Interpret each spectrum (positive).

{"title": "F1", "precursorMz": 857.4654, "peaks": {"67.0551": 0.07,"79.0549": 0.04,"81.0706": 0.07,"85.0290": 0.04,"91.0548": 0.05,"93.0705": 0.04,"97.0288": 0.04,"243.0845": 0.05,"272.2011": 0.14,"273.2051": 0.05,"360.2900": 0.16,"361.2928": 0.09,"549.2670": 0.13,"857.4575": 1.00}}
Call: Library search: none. Formula: undetermined. Small ions: 97.0288 C5H5O2+, 93.0705 C7H9+, 91.0548 C7H7+, 85.0290 C4H5O2+, 81.0706 C6H9+, 79.0549 C6H7+. CE 27.5.

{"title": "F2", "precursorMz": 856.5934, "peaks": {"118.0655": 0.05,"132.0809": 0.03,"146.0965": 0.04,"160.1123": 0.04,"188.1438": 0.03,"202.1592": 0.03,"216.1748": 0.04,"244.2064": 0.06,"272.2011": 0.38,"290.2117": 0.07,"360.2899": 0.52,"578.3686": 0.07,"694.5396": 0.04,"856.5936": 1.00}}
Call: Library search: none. Formula: undetermined. Small ions: 160.1123 C11H14N+, 146.0965 C10H12N+, 132.0809 C9H10N+, 118.0655 C8H8N+. CE 27.5.

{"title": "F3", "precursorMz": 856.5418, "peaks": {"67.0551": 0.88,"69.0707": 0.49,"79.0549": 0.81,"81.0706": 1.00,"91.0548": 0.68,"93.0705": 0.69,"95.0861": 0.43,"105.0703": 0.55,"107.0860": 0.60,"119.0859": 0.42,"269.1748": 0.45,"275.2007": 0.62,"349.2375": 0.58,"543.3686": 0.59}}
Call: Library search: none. Formula: undetermined. Small ions: 119.0859 C9H11+, 107.0860 C8H11+, 105.0703 C8H9+, 95.0861 C7H11+, 93.0705 C7H9+, 91.0548 C7H7+, 81.0706 C6H9+, 79.0549 C6H7+. CE 27.5.

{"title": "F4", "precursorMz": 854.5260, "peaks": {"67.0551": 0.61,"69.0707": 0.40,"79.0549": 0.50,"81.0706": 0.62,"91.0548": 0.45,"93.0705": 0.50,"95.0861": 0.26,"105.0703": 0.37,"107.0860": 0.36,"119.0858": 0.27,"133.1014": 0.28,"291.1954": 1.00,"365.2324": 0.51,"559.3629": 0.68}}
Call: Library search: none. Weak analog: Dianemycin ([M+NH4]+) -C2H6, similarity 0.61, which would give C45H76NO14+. Formula: undetermined. Small ions: 133.1014 C10H13+, 119.0858 C9H11+, 107.0860 C8H11+, 105.0703 C8H9+, 95.0861 C7H11+, 93.0705 C7H9+, 91.0548 C7H7+, 81.0706 C6H9+, 79.0549 C6H7+. CE 27.5.

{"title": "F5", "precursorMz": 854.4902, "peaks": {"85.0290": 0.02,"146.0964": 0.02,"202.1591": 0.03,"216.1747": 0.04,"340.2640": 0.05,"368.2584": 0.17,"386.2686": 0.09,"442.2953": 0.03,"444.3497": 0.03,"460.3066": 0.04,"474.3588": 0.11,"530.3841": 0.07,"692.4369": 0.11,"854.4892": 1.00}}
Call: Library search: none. Formula: undetermined. Neutral losses: C6H10O5 to 692.4369, C12H20O10 to 530.3841. Small ions: 146.0964 C10H12N+, 85.0290 C4H5O2+. CE 27.5.

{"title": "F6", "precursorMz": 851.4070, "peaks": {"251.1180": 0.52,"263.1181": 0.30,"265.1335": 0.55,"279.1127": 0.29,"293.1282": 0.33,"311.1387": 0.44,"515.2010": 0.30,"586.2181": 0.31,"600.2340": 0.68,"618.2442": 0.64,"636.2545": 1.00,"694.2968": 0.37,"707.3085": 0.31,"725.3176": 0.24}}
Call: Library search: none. Formula: undetermined. CE 27.5.

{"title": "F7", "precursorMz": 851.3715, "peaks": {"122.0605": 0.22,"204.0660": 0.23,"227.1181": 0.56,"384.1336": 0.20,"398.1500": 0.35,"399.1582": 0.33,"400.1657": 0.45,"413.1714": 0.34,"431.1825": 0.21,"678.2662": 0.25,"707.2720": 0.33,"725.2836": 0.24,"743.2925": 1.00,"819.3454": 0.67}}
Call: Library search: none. Formula: undetermined. Neutral losses: CH4O to 819.3454. Small ions: 122.0605 C7H8NO+. CE 27.5.

{"title": "F8", "precursorMz": 850.6098, "peaks": {"59.0500": [0.11, "C3H7O+"],"67.0551": [0.05, "C5H7+"],"71.0863": [0.40, "C5H11+"],"73.0656": [0.05, "C4H9O+"],"85.1019": [0.37, "C6H13+"],"87.0447": [0.19, "C4H7O2+"],"89.0603": [1.00, "C4H9O2+"],"103.0758": [0.06, "C5H11O2+"],"131.0704": [0.08, "C6H11O3+"],"133.0861": [0.70, "C6H13O3+"],"175.0966": [0.05, "C8H15O4+"],"177.1123": [0.31, "C8H17O4+"],"221.1384": [0.06, "C10H21O5+"],"850.6168": [0.06, "precursor"]}}
Call: Tentatively CCCCCCCCCCCOCCOCCOCCOCCOCCOCCOCCOCCOCCOCCOCCOCCOCCOCCOCCO or a related isomer (C41H84O16, [M+NH4]+). Likely class: Organooxygen compounds. CE 27.5.
Possible structures for C41H84O16 [M+NH4]+ (probability): CCCCCCCCCCCOCCOCCOCCOCCOCCOCCOCCOCCOCCOCCOCCOCCOCCOCCOCCO: 40%; other: 60%

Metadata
Source given for the study: Erythrina variegata
MS platform: Q Exactive
Title: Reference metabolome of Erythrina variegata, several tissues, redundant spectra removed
